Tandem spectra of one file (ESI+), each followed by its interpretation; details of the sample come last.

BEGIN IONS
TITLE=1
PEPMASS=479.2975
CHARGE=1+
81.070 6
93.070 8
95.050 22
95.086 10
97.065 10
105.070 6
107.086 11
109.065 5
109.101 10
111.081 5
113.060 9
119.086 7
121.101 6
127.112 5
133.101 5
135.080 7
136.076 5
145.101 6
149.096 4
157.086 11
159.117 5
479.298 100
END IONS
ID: Low-mass fragments fit 159.117 C12H15+, 157.086 C8H13O3+, 149.096 C10H13O+, 145.101 C11H13+, 136.076 C8H10NO+, 135.080 C9H11O+, 133.101 C10H13+, 127.112 C8H15O+, 121.101 C9H13+, 119.086 C9H11+, 113.060 C6H9O2+, 111.081 C7H11O+, 109.101 C8H13+, 109.065 C7H9O+, 107.086 C8H11+, 105.070 C8H9+, 97.065 C6H9O+, 95.086 C7H11+, 95.050 C6H7O+, 93.070 C7H9+, 81.070 C6H9+. Often a marker: 136.076 (tyrosine immonium); isomers are possible. Tentative formulas, best first: C22H43N2O9+, score 0.22. Retention time: 9.9 min.

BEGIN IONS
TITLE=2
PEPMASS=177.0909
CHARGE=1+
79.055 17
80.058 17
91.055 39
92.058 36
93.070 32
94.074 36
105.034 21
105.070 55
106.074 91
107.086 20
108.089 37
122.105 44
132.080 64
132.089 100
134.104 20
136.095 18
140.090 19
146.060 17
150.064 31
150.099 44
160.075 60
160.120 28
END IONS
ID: C11H13O2+; most likely C11H12O2 as [M+H]+. No structure assigned. Some main peaks are unassigned, so the spectrum may be mixed. Retention time: 9.9 min.

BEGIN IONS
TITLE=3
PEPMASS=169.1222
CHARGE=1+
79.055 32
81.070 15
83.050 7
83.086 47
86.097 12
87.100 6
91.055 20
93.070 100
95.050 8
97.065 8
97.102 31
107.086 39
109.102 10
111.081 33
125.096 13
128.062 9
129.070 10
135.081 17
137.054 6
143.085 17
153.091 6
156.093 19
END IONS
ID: Low-mass fragments fit 125.096 C8H13O+, 111.081 C7H11O+, 109.102 C8H13+, 107.086 C8H11+, 97.102 C7H13+, 97.065 C6H9O+, 95.050 C6H7O+, 93.070 C7H9+, 83.086 C6H11+, 83.050 C5H7O+, 81.070 C6H9+, 79.055 C6H7+. Retention time: 9.9 min.

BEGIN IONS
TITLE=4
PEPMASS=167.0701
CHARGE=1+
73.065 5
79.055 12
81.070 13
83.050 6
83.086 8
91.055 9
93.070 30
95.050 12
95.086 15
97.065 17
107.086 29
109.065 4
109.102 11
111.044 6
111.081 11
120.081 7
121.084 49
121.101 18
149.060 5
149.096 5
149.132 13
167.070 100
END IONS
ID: Precursor loses H2O to 149.060, C2H2O3 to 93.070, C3H2O3 to 81.070. Low-mass fragments fit 111.081 C7H11O+, 111.044 C6H7O2+, 109.065 C7H9O+, 107.086 C8H11+, 97.065 C6H9O+, 95.086 C7H11+, 95.050 C6H7O+, 93.070 C7H9+, 91.055 C7H7+, 83.086 C6H11+, 83.050 C5H7O+, 81.070 C6H9+, 79.055 C6H7+, 73.065 C4H9O+. Often a marker: 91.055 (benzyl or tropylium); isomers are possible. Retention time: 9.9 min.

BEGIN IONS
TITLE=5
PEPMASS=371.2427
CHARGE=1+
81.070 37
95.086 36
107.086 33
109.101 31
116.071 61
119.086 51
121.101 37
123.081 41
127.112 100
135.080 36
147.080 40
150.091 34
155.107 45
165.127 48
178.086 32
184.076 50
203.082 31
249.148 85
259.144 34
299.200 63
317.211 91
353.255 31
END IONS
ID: Precursor loses 3 H2O to 317.211. Low-mass fragments fit 165.127 C11H17O+, 155.107 C9H15O2+, 150.091 C9H12NO+, 135.080 C9H11O+, 127.112 C8H15O+, 123.081 C8H11O+, 121.101 C9H13+, 119.086 C9H11+, 116.071 C5H10NO2+, 109.101 C8H13+, 107.086 C8H11+, 95.086 C7H11+, 81.070 C6H9+. Retention time: 10.0 min.

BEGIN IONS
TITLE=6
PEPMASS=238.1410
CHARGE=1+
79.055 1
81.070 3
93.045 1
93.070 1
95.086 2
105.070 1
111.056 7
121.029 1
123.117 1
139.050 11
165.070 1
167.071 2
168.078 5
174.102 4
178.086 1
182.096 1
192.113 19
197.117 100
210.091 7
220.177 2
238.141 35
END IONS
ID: Unassigned. Retention time: 10.0 min.

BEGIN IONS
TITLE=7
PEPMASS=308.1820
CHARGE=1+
70.041 2
72.081 5 C4H10N+
79.055 3 C6H7+
81.070 4 C6H9+
84.045 3 C4H6NO+
86.097 3 C5H12N+
91.055 3 C7H7+
93.070 3 C7H9+
95.086 5 C7H11+
105.070 21 C8H9+
107.086 3 C8H11+
114.092 4 C6H12NO+
119.086 2 C9H11+
120.081 7 C8H10N+
121.084 5
144.066 10 C6H10NO3+
166.086 3 C9H12NO2+
167.090 3
215.034 3
216.037 11
290.180 4
308.184 100 C15H27NNaO4+ precursor
END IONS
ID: Best ion formula, uncertain: C15H27NNaO4+. This ion alone may not settle the call. (p = 0.68). Retention time: 10.0 min.

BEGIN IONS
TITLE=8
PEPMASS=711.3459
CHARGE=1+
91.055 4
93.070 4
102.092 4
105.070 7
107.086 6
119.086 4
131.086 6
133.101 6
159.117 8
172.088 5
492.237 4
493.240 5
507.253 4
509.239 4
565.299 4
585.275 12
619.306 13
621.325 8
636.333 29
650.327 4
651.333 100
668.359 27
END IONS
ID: Low-mass fragments fit 159.117 C12H15+, 133.101 C10H13+, 131.086 C10H11+, 107.086 C8H11+, 105.070 C8H9+. Retention time: 10.0 min.

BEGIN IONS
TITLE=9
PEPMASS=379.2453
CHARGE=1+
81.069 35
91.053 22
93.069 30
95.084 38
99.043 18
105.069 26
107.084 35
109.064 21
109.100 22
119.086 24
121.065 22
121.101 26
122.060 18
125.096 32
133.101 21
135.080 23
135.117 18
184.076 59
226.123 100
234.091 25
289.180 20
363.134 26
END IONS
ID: Low-mass fragments fit 135.117 C10H15+, 135.080 C9H11O+, 133.101 C10H13+, 125.096 C8H13O+, 122.060 C7H8NO+, 121.101 C9H13+, 121.065 C8H9O+, 119.086 C9H11+. Retention time: 10.0 min.

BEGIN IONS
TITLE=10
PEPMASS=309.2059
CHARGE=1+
79.055 38 C6H7+
81.070 69 C6H9+
91.055 36 C7H7+
93.070 49 C7H9+
95.086 53 C7H11+
105.070 42 C8H9+
107.086 41 C8H11+
109.065 40 C7H9O+
119.086 45 C9H11+
121.101 34 C9H13+
123.081 47 C8H11O+
128.053 63
131.086 33 C10H11+
133.101 32 C10H13+
146.027 31
172.043 100
174.037 85
263.081 92
273.185 75 C18H25O2+ (2 H2O lost)
281.092 27
291.195 84
309.205 48 C18H29O4+ precursor
END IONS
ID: Ion formula C18H29O4+; adduct and structure open. (p = 0.99). Retention time: 10.0 min.

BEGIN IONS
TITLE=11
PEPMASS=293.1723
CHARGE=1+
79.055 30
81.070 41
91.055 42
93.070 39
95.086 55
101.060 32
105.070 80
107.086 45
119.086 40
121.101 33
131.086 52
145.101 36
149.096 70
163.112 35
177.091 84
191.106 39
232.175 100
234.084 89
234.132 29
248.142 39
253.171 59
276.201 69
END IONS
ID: Low-mass fragments fit 121.101 C9H13+, 107.086 C8H11+, 101.060 C5H9O2+, 95.086 C7H11+, 93.070 C7H9+, 91.055 C7H7+, 81.070 C6H9+, 79.055 C6H7+. Often a marker: 91.055 (benzyl or tropylium); isomers are possible. Retention time: 10.1 min.

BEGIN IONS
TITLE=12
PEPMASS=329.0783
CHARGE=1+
81.072 16
83.051 20
93.071 20
95.087 22
105.070 20 C8H9+
107.086 19 C8H11+
119.086 15 C9H11+
121.101 14 C9H13+
133.101 17 C10H13+
177.055 100 C10H9O3+
191.034 35 C10H7O4+
205.049 51 C11H9O4+
207.065 85 C11H11O4+
219.065 22 C12H11O4+
229.086 21 C14H13O3+ (CH5ClO3 lost)
233.081 39 C13H13O4+ (C2H5ClO2 lost)
235.060 76 C12H11O5+ (C3H7ClO lost)
257.081 41 C15H13O4+ (H5ClO2 lost)
267.042 31 C13H12ClO4+ (C2H6O2 lost)
293.057 33 C15H14ClO4+ (2 H2O lost)
311.068 55 C15H16ClO5+ (H2O lost)
329.073 25
END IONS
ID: Tentatively Peyroisocoumarin A, COc1cc(O)c2c(=O)oc(CC(O)C(Cl)C(C)O)cc2c1 or a related isomer (C15H17ClO6, [M+H]+). (p = 0.52). Retention time: 10.1 min.
Structure candidates for C15H17ClO6 [M+H]+, most likely first: Peyroisocoumarin A, COc1cc(O)c2c(=O)oc(CC(O)C(Cl)C(C)O)cc2c1 32% | COc1cc(O)c2c(=O)oc(CC(O)CC(O)CCl)cc2c1 (in silico) 3% | not listed 65%

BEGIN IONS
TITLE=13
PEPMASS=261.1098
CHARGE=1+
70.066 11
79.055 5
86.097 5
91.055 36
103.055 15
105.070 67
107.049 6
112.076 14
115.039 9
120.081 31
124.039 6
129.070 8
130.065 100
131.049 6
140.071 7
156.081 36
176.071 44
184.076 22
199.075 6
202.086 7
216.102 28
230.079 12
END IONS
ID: Low-mass fragments fit 156.081 C11H10N+, 140.071 C7H10NO2+, 130.065 C9H8N+, 124.039 C6H6NO2+, 120.081 C8H10N+, 115.039 C5H7O3+, 112.076 C6H10NO+, 107.049 C7H7O+, 105.070 C8H9+, 103.055 C8H7+, 91.055 C7H7+, 79.055 C6H7+, 70.066 C4H8N+. Often a marker: 130.065 (indole methylene), 120.081 (phenylalanine immonium), 91.055 (benzyl or tropylium); isomers are possible. Retention time: 10.1 min.

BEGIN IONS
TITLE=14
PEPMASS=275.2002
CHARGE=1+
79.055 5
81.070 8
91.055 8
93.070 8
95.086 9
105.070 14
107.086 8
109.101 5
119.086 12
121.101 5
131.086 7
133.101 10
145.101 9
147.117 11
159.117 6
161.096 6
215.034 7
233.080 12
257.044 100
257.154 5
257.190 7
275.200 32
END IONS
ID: Ion formula C18H27O2+; adduct and structure open. Retention time: 10.1 min.

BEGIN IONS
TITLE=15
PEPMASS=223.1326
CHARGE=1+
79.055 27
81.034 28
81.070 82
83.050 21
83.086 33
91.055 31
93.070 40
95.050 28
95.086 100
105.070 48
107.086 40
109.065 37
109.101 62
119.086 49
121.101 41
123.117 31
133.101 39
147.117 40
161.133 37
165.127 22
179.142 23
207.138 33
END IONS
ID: Low-mass fragments fit 161.133 C12H17+, 147.117 C11H15+, 133.101 C10H13+, 123.117 C9H15+, 121.101 C9H13+, 119.086 C9H11+, 109.101 C8H13+, 109.065 C7H9O+, 107.086 C8H11+, 105.070 C8H9+, 95.086 C7H11+, 95.050 C6H7O+, 93.070 C7H9+, 91.055 C7H7+, 83.086 C6H11+, 83.050 C5H7O+, 81.070 C6H9+, 81.034 C5H5O+, 79.055 C6H7+. Often a marker: 91.055 (benzyl or tropylium); isomers are possible. Retention time: 10.1 min.

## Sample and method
Organism or sample type: Streptomyces scabies
Acquired on: Q Exactive
Study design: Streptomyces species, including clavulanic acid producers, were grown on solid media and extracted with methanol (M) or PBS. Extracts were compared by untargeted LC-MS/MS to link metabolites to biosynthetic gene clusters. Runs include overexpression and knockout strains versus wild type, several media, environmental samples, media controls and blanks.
Genotype: knockout
Extract: methanol
Medium: MYM
Project: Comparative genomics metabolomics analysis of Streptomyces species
